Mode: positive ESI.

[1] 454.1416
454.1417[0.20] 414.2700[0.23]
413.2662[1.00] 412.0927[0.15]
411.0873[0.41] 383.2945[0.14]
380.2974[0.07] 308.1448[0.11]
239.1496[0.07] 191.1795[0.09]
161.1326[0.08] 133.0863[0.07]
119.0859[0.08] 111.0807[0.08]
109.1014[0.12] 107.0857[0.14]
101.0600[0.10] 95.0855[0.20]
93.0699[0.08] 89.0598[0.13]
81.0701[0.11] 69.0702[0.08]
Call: By mass alone: 161.1326 C12H17+, 133.0863 C6H13O3+, 119.0859 C9H11+, 111.0807 C7H11O+, 109.1014 C8H13+, 107.0857 C8H11+, 101.0600 C5H9O2+, 95.0855 C7H11+, 93.0699 C7H9+, 89.0598 C4H9O2+, 81.0701 C6H9+, 69.0702 C5H9+. No confident formula. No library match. Eluted at 4.8 min.

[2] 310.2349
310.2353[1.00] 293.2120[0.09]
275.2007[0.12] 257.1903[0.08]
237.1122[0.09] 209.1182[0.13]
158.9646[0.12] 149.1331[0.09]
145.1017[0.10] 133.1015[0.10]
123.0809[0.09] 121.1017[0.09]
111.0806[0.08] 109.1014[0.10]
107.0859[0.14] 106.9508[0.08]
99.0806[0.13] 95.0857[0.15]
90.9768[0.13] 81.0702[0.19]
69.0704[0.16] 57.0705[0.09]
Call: Likely Lauryl diethanolamide, CCCCCCCCCCCC(=O)N(CCO)CCO or a close isomer (C16H33NO3, [M+Na]+). This ion alone may not settle the call. Estimated probability 0.73. Eluted at 4.8 min.
Peak assignments: 57.0705 C4H9+; 69.0704 C5H9+; 81.0702 C6H9+; 95.0857 C7H11+; 99.0806 C6H11O+; 107.0859 C8H11+; 109.1014 C8H13+; 111.0806 C7H11O+ loss of C9H22NNaO2; 121.1017 C9H13+ loss of C7H20NNaO3; 123.0809 C8H11O+ loss of C8H22NNaO2; 133.1015 C10H13+ loss of C6H20NNaO3; 145.1017 C11H13+ loss of C5H20NNaO3; 149.1331 C11H17+ loss of C5H16NNaO3; 310.2353 C16H33NNaO3+ precursor

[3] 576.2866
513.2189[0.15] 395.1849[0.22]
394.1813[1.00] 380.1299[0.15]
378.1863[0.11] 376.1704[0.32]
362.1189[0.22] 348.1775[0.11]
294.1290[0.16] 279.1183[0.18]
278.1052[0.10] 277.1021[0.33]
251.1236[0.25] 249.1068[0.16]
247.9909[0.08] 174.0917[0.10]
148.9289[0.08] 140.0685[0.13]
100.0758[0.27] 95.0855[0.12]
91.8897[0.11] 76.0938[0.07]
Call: Likely formula C33H35FN2O5 ([M+NH4]+, ion C33H39FN3O5+). A better scan would help confirm this. Estimated probability 0.72. Eluted at 5.1 min.
Peak assignments: 95.0855 C7H11+; 100.0758 C5H10NO+; 174.0917 C11H12NO+; 249.1068 C18H14F+; 251.1236 C18H16F+; 279.1183 C19H16FO+; 362.1189 C22H17FNO3+; 376.1704 C24H23FNO2+; 380.1299 C22H19FNO4+ loss of C11H20N2O; 513.2189 C31H30FN2O4+ loss of C2H9NO

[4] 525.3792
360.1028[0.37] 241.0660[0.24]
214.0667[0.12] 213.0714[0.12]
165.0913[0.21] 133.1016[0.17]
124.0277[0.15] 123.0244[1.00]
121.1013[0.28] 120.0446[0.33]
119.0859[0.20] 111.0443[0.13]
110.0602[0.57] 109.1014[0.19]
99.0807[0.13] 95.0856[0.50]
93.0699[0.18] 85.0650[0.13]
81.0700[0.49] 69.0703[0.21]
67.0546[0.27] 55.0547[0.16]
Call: By mass alone: 165.0913 C10H13O2+, 133.1016 C10H13+, 121.1013 C9H13+, 119.0859 C9H11+, 111.0443 C6H7O2+, 110.0602 C6H8NO+, 109.1014 C8H13+, 99.0807 C6H11O+, 95.0856 C7H11+, 93.0699 C7H9+, 85.0650 C5H9O+, 81.0700 C6H9+, 69.0703 C5H9+, 67.0546 C5H7+, 55.0547 C4H7+. No confident formula. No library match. Eluted at 5.2 min.

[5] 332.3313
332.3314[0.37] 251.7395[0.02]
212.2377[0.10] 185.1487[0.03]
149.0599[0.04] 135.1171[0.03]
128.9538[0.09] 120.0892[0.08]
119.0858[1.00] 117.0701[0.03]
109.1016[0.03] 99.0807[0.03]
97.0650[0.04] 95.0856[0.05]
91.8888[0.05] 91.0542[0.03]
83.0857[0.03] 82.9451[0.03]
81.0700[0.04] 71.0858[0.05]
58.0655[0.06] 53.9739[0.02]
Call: [M]+ of C23H42N; a weak lead is dodecyl-[(4-ethylphenyl)methyl]-dimethylazanium, CCCCCCCCCCCC[N+](C)(C)Cc1ccc(CC)cc1 or something close to it. Estimated probability 0.69. Eluted at 5.3 min.
Ranked candidates for C23H42N [M]+: dodecyl-[(4-ethylphenyl)methyl]-dimethylazanium, CCCCCCCCCCCC[N+](C)(C)Cc1ccc(CC)cc1, p=0.69; none of these, p=0.31
Peak assignments: 58.0655 C3H8N+; 71.0858 C5H11+; 95.0856 C7H11+; 119.0858 C9H11+; 212.2377 C14H30N+ loss of C9H12; 332.3314 C23H42N+ precursor

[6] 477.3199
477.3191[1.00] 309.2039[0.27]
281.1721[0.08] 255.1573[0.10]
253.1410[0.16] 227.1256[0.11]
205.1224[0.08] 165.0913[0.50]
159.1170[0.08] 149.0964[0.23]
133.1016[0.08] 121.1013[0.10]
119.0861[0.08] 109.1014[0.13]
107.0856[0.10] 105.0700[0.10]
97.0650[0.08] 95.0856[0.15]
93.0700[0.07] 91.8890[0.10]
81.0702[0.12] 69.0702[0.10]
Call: By mass alone: 165.0913 C10H13O2+, 159.1170 C12H15+, 149.0964 C10H13O+, 133.1016 C10H13+, 121.1013 C9H13+, 119.0861 C9H11+, 109.1014 C8H13+, 107.0856 C8H11+, 105.0700 C8H9+, 97.0650 C6H9O+, 95.0856 C7H11+, 93.0700 C7H9+, 81.0702 C6H9+, 69.0702 C5H9+. No confident formula. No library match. Eluted at 5.7 min.

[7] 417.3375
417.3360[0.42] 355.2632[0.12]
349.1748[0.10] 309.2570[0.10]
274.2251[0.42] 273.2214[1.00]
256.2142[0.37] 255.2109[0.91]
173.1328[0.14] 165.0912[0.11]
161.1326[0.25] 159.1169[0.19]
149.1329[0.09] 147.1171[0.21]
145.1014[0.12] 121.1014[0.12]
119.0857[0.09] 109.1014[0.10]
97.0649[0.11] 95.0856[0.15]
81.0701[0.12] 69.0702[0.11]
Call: Likely Tigogenin, CC1CCC2(OC1)OC1CC3C4CCC5CC(O)CCC5(C)C4CCC3(C)C1C2C or a close isomer (C27H44O3, [M+H]+). Class: Prenol lipids. Estimated probability 0.90. Eluted at 5.8 min.
Ranked candidates for C27H44O3 [M+H]+: Tigogenin, CC1CCC2(OC1)OC1CC3C4CCC5CC(O)CCC5(C)C4CCC3(C)C1C2C, p=0.28; CC1CCC2(OC1)OC1CC3C4CCC5CCC(O)CC5(C)C4CCC3(C)C1C2C, p=0.09; CC1=C(CCC(C)CO)OC2CC3C4CCC5CC(O)CCC5(C)C4CCC3(C)C12, p=0.03; none of these, p=0.60
Peak assignments: 69.0702 C5H9+; 81.0701 C6H9+; 95.0856 C7H11+; 97.0649 C6H9O+; 109.1014 C8H13+; 119.0857 C9H11+; 121.1014 C9H13+; 145.1014 C11H13+; 147.1171 C11H15+; 149.1329 C11H17+; 159.1169 C12H15+; 161.1326 C12H17+; 165.0912 C10H13O2+; 173.1328 C13H17+; 255.2109 C19H27+ loss of C8H18O3; 273.2214 C19H29O+ loss of C8H16O2; 355.2632 C24H35O2+ loss of C3H10O; 417.3360 C27H45O3+ precursor

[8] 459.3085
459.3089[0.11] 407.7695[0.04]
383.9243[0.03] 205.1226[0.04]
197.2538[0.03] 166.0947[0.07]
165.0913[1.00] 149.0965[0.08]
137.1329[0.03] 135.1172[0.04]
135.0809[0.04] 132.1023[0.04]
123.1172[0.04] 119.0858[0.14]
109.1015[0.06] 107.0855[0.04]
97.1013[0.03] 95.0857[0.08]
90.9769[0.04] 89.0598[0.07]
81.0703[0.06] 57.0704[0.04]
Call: Likely formula C23H48O6 ([M+K]+, ion C23H48KO6+). This ion alone may not settle the call. Estimated probability 0.74. Eluted at 6.0 min.
Peak assignments: 57.0704 C4H9+; 81.0703 C6H9+; 95.0857 C7H11+; 107.0855 C8H11+; 109.1015 C8H13+; 119.0858 C9H11+; 135.0809 C9H11O+; 135.1172 C10H15+; 149.0965 C10H13O+; 165.0913 C10H13O2+; 459.3089 C23H48KO6+ precursor

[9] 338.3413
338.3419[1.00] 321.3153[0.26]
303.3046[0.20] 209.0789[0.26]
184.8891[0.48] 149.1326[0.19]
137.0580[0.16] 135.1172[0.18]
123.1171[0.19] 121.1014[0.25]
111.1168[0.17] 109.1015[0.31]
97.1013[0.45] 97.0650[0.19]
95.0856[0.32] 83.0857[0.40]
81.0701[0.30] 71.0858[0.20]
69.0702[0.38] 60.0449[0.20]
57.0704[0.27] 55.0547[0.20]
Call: Composition C22H44NO+; not identified further. Estimated probability 1.00. Eluted at 7.0 min.
Peak assignments: 55.0547 C4H7+; 57.0704 C4H9+; 60.0449 C2H6NO+; 69.0702 C5H9+; 71.0858 C5H11+; 81.0701 C6H9+; 83.0857 C6H11+; 95.0856 C7H11+; 97.0650 C6H9O+; 97.1013 C7H13+; 109.1015 C8H13+; 111.1168 C8H15+; 121.1014 C9H13+; 123.1171 C9H15+; 135.1172 C10H15+; 149.1326 C11H17+ loss of C11H27NO; 303.3046 C22H39+ loss of H2O + NH3; 321.3153 C22H41O+ loss of NH3; 338.3419 C22H44NO+ precursor

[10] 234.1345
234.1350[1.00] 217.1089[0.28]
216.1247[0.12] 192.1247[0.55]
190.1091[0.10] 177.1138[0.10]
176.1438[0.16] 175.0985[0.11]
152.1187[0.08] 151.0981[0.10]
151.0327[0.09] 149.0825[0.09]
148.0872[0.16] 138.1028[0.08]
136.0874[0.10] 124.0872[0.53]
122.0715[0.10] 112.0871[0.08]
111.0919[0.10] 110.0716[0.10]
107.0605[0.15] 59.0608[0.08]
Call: Composition C11H16N5O+; not identified further. A better scan would help confirm this. Estimated probability 0.91. Eluted at 8.2 min.
Peak assignments: 59.0608 C2H7N2+ loss of C9H9N3O; 107.0605 C6H7N2+ loss of C5H9N3O; 110.0716 C5H8N3+ loss of C6H8N2O; 111.0919 C6H11N2+ loss of C5H5N3O; 112.0871 C5H10N3+ loss of C6H6N2O; 122.0715 C6H8N3+ loss of C5H8N2O; 124.0872 C6H10N3+ loss of C5H6N2O; 136.0874 C7H10N3+ loss of C4H6N2O; 138.1028 C7H12N3+ loss of C4H4N2O; 148.0872 C8H10N3+ loss of C3H6N2O; 149.0825 C7H9N4+ loss of C4H7NO; 151.0981 C7H11N4+ loss of C4H5NO; 152.1187 C8H14N3+ loss of C3H2N2O; 175.0985 C9H11N4+ loss of C2H5NO; 190.1091 C9H12N5+ loss of C2H4O; 192.1247 C9H14N5+ loss of C2H2O; 216.1247 C11H14N5+ loss of H2O; 217.1089 C11H13N4O+ loss of NH3; 234.1350 C11H16N5O+ precursor

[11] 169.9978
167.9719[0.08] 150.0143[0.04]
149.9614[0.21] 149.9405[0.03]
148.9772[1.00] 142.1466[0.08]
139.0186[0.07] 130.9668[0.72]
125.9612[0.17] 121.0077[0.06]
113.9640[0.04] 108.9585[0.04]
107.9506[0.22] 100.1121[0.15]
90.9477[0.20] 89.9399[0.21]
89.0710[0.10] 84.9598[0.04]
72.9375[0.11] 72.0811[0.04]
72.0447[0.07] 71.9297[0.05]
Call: Likely inorganic or metal-containing ion. Estimated probability 0.80. Eluted at 9.0 min.

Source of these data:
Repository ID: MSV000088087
